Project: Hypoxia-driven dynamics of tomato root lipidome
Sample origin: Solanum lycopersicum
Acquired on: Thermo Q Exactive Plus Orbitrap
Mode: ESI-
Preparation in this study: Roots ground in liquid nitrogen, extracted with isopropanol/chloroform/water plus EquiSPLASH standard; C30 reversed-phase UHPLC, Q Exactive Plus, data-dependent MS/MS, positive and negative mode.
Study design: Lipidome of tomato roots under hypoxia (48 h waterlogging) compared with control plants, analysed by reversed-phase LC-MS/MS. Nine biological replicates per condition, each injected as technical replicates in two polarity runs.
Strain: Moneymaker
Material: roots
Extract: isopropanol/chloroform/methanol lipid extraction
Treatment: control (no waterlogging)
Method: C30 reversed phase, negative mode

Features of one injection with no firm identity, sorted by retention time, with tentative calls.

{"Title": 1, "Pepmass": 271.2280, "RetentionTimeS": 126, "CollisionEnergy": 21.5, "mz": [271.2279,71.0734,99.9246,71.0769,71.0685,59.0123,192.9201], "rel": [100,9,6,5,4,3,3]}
Best ion formula, uncertain: C16H31O3-. A better scan would help confirm this.

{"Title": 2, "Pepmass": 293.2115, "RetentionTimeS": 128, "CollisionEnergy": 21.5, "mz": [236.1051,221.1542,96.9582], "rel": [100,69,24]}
Composition C18H29O3-; not identified further. A better scan would help confirm this. The spectrum may be mixed.

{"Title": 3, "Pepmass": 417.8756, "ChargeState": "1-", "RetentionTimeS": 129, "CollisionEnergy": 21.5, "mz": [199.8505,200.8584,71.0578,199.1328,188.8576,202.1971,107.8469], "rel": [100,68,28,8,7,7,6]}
Likely inorganic or metal-containing ion.

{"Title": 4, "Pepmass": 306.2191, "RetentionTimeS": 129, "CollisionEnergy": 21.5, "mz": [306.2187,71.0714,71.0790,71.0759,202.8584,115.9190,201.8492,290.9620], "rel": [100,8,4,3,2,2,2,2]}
Composition C16H33O3S-; not identified further. The selected precursor is its M+1 isotope peak.

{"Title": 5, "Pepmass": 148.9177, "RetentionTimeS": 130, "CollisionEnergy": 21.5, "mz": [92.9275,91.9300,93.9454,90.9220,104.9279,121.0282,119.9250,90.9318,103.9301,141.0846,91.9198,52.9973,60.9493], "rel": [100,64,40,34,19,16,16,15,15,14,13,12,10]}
Likely inorganic or metal-containing ion.

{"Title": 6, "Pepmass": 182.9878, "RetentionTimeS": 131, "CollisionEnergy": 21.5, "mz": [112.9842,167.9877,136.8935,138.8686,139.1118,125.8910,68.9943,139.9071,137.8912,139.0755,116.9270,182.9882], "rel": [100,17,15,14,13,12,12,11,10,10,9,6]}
Likely inorganic or metal-containing ion.

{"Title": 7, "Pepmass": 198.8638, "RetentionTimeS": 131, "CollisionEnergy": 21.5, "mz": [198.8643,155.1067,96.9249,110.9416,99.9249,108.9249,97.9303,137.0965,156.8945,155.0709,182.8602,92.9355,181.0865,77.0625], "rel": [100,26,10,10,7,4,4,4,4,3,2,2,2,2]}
Likely inorganic or metal-containing ion. The spectrum may be mixed.

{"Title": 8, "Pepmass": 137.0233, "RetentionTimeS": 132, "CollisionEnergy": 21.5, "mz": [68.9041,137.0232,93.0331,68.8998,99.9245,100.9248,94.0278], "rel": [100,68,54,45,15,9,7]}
Likely inorganic or metal-containing ion. The spectrum may be mixed.
